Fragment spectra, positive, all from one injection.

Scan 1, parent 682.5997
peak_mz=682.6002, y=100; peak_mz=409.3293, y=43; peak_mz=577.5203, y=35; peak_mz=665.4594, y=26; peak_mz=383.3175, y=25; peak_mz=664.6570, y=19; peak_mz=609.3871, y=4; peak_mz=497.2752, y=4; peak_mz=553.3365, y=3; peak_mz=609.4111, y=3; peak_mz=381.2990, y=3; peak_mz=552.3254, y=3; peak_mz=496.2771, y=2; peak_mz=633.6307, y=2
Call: Tentative composition C41H80NO6+. Observed at 8.9 min.
Fragment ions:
m/z 381.2990 C23H41O4+
m/z 383.3175 C23H43O4+
m/z 409.3293 C25H45O4+
m/z 577.5203 C37H69O4+ (C4H11NO2 lost)
m/z 682.6002 precursor

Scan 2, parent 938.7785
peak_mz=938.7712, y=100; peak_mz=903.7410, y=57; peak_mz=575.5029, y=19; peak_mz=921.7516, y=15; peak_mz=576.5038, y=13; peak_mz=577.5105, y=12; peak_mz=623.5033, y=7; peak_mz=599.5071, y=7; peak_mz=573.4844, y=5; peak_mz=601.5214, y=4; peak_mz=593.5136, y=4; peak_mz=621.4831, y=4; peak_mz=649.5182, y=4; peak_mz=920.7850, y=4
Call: Mass differences fit NH3 to 921.7516, H2O + NH3 to 903.7410. Observed at 8.9 min.

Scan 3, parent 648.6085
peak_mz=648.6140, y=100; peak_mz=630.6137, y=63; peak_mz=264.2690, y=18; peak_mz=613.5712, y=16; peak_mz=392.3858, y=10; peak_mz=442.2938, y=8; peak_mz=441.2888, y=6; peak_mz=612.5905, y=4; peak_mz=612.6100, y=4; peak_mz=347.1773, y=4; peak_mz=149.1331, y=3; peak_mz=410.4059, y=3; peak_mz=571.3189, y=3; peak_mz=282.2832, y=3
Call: Mass differences fit H2O + NH3 to 613.5712. Small ions: 149.1331 C11H17+. Observed at 8.9 min.

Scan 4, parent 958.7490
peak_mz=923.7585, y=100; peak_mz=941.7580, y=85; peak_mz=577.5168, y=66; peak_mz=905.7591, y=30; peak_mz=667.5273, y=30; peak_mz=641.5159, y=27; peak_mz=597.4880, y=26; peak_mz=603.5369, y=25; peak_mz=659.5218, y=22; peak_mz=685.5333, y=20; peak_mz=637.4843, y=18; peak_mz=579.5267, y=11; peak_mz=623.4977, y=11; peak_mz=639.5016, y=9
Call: Tentative composition C59H101NNaO7+. This ion alone may not settle the call. (p = 0.62). Observed at 9.0 min.
Fragment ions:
m/z 603.5369 C39H71O4+
m/z 623.4977 C39H68NaO4+
m/z 639.5016 C41H67O5+
m/z 641.5159 C41H69O5+
m/z 685.5333 C41H74NaO6+
m/z 905.7591 C59H101O6+ (NNaO lost)

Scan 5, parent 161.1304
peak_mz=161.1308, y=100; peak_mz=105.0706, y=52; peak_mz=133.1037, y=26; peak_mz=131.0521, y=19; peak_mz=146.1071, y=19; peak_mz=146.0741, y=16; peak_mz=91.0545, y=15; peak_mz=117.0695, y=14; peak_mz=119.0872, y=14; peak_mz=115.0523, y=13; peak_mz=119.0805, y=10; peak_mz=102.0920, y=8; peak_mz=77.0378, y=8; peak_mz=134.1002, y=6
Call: Small ions: 117.0695 C9H9+, 102.0920 C5H12NO+, 77.0378 C6H5+. Observed at 9.1 min.

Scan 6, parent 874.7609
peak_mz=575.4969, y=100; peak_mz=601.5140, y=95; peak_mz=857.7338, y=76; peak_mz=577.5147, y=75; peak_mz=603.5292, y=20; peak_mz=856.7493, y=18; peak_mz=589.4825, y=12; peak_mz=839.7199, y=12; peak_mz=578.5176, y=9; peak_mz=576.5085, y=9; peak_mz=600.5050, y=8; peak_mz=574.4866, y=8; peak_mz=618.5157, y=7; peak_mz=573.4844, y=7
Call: Mass differences fit NH3 to 857.7338, H2O to 856.7493. Observed at 9.2 min.

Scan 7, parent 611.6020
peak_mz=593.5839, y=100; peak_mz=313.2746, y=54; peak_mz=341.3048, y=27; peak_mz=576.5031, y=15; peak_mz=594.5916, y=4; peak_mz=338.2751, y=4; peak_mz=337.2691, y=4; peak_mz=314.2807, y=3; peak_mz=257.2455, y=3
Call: Tentative composition C39H79O4+. Class: Glycerolipids. (p = 0.86). Observed at 9.2 min.
Fragment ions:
m/z 313.2746 C19H37O3+
m/z 341.3048 C21H41O3+
m/z 593.5839 C39H77O3+ (H2O lost)

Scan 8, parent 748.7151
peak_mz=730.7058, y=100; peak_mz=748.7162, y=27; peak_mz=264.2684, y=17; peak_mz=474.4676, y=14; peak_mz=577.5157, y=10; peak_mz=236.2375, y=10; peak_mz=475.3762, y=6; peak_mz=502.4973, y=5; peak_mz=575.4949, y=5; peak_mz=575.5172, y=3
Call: A weak lead: Cer 48:2;O3, C48H93NO4, [M+H]+. (p = 0.63). Observed at 9.3 min.
Fragment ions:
m/z 236.2375 C16H30N+
m/z 264.2684 C18H34N+
m/z 474.4676 C32H60NO+
m/z 502.4973 C34H64NO+
m/z 577.5157 C37H69O4+ (C11H25N lost)
m/z 730.7058 C48H92NO3+ (H2O lost)
m/z 748.7162 precursor

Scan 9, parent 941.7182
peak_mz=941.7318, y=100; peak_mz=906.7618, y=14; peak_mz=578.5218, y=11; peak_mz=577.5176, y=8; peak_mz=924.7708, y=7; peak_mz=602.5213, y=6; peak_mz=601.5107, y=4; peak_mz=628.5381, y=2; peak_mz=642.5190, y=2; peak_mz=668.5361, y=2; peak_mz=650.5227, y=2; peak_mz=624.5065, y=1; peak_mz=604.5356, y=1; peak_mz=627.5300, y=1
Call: Tentative composition C59H98NaO7+. This ion alone may not settle the call. (p = 0.67). Observed at 9.4 min.
Fragment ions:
m/z 624.5065 C39H69NaO4+•
m/z 627.5300 C39H72NaO4+
m/z 941.7318 precursor

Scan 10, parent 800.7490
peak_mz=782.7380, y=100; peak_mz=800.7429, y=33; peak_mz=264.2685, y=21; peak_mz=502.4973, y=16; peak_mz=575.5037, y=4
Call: Ion C52H98NO4+, likely [M+H]+ of C52H97NO4; structure open. (p = 0.90). Observed at 9.4 min.
Fragment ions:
m/z 264.2685 C18H34N+
m/z 502.4973 C34H64NO+
m/z 575.5037 C37H67O4+
m/z 782.7380 C52H96NO3+ (H2O lost)
m/z 800.7429 precursor
Ranked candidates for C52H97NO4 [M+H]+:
CCCCCC=CCC=CCCCCCCCC(=O)OCC(NC(=O)CCCCCCCCCCCCCCC)C(O)C=CCCCCCCCCCCCCC (in silico): 18%
not listed: 82%

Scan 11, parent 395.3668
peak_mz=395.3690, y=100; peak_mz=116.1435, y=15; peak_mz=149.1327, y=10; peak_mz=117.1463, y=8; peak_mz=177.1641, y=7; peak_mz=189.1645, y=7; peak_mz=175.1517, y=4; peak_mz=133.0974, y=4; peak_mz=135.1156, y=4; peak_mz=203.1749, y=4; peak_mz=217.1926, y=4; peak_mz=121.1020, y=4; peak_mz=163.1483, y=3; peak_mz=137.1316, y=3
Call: Small ions: 163.1483 C12H19+, 149.1327 C11H17+, 121.1020 C9H13+, 116.1435 C7H18N+. Observed at 9.5 min.

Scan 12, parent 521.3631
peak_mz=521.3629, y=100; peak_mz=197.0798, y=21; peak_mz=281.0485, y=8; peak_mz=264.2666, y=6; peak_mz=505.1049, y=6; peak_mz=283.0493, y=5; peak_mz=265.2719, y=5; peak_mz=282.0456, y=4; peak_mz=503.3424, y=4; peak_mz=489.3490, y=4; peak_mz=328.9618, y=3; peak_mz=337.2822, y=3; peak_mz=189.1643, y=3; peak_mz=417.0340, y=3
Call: Unassigned. Observed at 9.5 min.

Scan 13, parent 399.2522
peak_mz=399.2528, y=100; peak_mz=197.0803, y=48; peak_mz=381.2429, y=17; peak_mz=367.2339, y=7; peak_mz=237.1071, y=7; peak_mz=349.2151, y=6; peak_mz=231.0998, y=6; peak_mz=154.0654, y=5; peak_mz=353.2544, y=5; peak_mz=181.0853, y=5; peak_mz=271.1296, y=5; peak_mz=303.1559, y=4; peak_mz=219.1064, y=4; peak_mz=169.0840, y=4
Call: Composition C25H35O4+; not identified further. This scan alone may not settle the call. (p = 0.94). Observed at 9.5 min.
Fragment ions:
m/z 181.0853 C10H13O3+
m/z 197.0803 C10H13O4+
m/z 349.2151 C24H29O2+ (CH6O2 lost)
m/z 381.2429 C25H33O3+ (H2O lost)
m/z 399.2528 precursor

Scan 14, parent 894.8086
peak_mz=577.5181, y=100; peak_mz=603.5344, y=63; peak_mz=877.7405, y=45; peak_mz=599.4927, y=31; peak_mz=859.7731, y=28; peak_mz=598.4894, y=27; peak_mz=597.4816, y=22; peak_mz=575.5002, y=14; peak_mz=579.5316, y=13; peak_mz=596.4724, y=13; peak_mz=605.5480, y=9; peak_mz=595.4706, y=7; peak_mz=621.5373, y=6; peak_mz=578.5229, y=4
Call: Composition C55H108NO7+; not identified further. This scan alone may not settle the call. Observed at 9.6 min.

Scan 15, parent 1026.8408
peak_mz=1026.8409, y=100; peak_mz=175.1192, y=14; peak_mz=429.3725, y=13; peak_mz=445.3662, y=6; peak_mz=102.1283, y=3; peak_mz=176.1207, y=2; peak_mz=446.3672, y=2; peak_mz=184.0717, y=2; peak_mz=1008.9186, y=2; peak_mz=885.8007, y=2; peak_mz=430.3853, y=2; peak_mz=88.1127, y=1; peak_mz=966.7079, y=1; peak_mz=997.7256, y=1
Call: Small ions: 102.1283 C6H16N+, 88.1127 C5H14N+. Observed at 9.8 min.

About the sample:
Sample origin: Mus musculus
This injection: genotype: knockout; medium: high fat diet for 10 weeks; method: QTOF positive mode; material: liver
Study: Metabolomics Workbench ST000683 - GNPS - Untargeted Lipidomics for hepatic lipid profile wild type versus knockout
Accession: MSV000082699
